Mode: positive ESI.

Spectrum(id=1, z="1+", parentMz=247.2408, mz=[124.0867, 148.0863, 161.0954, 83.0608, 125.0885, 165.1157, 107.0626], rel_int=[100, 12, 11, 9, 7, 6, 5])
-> Formula: undetermined. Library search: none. It comes off at 638 s.

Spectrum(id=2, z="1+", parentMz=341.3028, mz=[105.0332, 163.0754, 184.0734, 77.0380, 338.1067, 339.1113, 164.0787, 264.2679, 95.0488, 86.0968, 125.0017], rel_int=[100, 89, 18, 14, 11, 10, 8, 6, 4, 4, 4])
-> The ion is C21H41O3+. Another ion of the same compound would help confirm this. It comes off at 650 s.

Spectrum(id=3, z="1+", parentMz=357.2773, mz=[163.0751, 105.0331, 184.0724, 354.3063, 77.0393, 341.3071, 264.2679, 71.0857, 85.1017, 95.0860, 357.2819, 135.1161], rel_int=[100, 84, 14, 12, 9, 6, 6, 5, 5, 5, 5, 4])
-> Tentative composition C24H37O2+. It comes off at 656 s.
Peaks: 71.0857: C5H11+; 77.0393: C6H5+; 85.1017: C6H13+; 95.0860: C7H11+; 105.0331: C7H5O+; 135.1161: C10H15+; 163.0751: C10H11O2+ loss of C14H26; 357.2819: C24H37O2+ precursor

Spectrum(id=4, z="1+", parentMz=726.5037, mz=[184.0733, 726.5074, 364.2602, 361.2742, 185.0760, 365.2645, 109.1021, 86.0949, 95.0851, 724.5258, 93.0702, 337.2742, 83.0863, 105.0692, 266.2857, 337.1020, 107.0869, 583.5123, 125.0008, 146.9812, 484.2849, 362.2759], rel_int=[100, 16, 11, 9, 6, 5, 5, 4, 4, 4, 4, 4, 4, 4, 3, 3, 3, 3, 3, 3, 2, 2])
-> Likely formula C40H72NO8P ([M+H]+, ion C40H73NO8P+). It comes off at 680 s.
Peaks: 184.0733: C5H15NO4P+; 361.2742: C23H37O3+; 364.2602: C18H39NO4P+; 726.5074: C40H73NO8P+ precursor

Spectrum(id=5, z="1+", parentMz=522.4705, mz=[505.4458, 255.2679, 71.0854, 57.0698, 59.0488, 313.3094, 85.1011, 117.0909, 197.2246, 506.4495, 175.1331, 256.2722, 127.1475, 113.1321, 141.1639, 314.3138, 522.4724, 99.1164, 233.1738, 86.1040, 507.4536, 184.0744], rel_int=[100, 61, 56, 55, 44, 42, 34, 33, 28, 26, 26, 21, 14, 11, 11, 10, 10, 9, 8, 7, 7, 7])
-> Losses from the precursor: NH3 to 505.4458. Ranked ion formulas (unconfirmed): C33H61N3Na+ (score 0.73, explains 58%). The first would be C33H61N3 as [M+Na]+. Assuming C33H61N3Na+: assigned ions: 505.4458 C33H58N2Na+, 141.1639 C10H21+, 127.1475 C9H19+, 113.1321 C8H17+, 99.1164 C7H15+, 85.1011 C6H13+, 71.0854 C5H11+, 57.0698 C4H9+. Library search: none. It comes off at 693 s.

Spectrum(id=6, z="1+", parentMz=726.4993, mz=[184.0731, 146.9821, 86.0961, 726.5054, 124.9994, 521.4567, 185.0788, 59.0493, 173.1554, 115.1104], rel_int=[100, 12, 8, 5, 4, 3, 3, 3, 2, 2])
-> Probably PC 32:4, C40H72NO8P, as [M+H]+. It comes off at 723 s.
Peaks: 86.0961: C5H12N+; 184.0731: C5H15NO4P+; 726.5054: C40H73NO8P+ precursor

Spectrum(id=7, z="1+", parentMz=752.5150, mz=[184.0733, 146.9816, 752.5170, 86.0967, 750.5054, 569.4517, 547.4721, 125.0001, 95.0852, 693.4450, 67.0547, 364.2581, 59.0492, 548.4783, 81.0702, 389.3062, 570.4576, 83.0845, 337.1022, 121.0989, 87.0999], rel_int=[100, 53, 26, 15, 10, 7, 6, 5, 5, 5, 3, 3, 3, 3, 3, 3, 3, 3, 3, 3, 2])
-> Tentative composition C40H76NNaO8P+. Class: Glycerophospholipids. It comes off at 724 s.
Peaks: 86.0967: C5H12N+; 95.0852: C7H11+; 146.9816: C2H5NaO4P+; 693.4450: C37H67NaO8P+ loss of C3H9N; 752.5170: C40H76NNaO8P+ precursor

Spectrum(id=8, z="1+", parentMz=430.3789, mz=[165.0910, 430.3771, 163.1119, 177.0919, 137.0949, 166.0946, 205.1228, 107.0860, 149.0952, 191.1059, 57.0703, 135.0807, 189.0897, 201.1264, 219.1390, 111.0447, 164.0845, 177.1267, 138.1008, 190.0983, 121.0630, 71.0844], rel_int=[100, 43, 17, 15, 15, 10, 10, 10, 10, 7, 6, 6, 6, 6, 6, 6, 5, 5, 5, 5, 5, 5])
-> Low-mass fragments fit 163.1119 C11H15O+, 135.0807 C9H11O+, 111.0447 C6H7O2+, 107.0860 C8H11+, 57.0703 C4H9+. Formula: undetermined. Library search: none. It comes off at 739 s.

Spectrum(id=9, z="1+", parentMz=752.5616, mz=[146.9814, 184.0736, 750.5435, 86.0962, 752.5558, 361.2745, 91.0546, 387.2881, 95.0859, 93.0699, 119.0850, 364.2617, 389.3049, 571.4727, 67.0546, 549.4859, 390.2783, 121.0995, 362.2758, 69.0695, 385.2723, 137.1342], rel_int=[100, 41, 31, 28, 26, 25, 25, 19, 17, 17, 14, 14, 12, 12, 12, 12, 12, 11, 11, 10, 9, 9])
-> Losses from the precursor: C8H13NO5 to 549.4859. Low-mass fragments fit 119.0850 C9H11+, 95.0859 C7H11+, 93.0699 C7H9+, 91.0546 C7H7+, 86.0962 C5H12N+, 69.0695 C5H9+, 67.0546 C5H7+. Often a marker: 91.0546 (benzyl or tropylium); isomers are possible. Formula: undetermined. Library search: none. It comes off at 809 s.

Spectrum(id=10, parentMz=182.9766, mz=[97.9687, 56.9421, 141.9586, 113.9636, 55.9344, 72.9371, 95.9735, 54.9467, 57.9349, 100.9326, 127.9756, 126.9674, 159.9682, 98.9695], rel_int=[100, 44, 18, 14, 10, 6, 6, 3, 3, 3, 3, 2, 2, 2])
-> Reads as inorganic or metal-containing ion. It comes off at 924 s.

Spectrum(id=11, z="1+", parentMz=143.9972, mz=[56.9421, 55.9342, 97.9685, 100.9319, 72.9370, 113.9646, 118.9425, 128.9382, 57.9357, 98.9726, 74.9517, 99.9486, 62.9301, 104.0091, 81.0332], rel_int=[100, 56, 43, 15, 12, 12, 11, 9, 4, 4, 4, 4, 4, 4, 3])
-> Reads as inorganic or metal-containing ion. It comes off at 929 s.

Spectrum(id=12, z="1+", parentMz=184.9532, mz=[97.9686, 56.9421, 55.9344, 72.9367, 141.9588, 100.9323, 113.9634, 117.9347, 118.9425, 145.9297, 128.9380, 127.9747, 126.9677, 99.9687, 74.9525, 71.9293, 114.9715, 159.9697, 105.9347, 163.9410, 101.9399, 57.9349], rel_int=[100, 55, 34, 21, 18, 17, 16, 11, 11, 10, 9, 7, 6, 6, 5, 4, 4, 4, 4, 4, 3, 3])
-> Reads as inorganic or metal-containing ion. It comes off at 955 s.

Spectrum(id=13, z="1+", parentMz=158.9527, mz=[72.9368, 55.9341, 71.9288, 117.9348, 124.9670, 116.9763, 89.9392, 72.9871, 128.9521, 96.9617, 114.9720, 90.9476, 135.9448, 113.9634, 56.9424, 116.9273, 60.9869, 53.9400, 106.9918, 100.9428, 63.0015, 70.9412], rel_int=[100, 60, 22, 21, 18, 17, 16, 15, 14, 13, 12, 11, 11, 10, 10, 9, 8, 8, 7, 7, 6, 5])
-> Reads as inorganic or metal-containing ion. It comes off at 958 s.

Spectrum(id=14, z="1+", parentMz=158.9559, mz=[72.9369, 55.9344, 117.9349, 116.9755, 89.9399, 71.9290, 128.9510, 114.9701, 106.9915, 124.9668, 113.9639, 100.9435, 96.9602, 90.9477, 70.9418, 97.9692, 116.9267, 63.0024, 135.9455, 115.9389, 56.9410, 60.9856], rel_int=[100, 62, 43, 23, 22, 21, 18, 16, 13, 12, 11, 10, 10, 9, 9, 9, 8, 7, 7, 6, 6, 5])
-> Reads as inorganic or metal-containing ion. It comes off at 962 s.

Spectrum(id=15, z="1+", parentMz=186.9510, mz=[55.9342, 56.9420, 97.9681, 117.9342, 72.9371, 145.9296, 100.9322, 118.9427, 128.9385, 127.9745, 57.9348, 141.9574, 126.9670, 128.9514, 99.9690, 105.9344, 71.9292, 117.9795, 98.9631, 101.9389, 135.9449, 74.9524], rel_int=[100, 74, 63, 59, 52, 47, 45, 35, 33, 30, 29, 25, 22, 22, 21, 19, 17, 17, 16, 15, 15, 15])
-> Reads as inorganic or metal-containing ion. It comes off at 964 s.

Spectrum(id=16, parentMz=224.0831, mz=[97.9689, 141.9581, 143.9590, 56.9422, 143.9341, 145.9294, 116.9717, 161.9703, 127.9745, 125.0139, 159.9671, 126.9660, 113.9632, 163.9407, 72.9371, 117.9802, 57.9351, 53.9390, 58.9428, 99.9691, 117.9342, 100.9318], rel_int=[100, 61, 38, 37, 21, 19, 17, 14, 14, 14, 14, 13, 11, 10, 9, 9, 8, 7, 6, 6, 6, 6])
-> Reads as iron adduct ion (FeC9H18N3+). It comes off at 1010 s.

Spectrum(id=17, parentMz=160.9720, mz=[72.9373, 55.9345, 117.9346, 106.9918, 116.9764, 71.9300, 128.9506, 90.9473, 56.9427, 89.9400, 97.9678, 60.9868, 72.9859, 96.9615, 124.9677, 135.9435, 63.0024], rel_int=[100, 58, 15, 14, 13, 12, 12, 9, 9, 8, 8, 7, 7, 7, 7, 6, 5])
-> Reads as inorganic or metal-containing ion. It comes off at 1032 s.

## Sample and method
Organism: Mus musculus
Instrument: impact II
Material: lung
Method: reversed-phase C18, positive mode, Impact II QTOF
Title: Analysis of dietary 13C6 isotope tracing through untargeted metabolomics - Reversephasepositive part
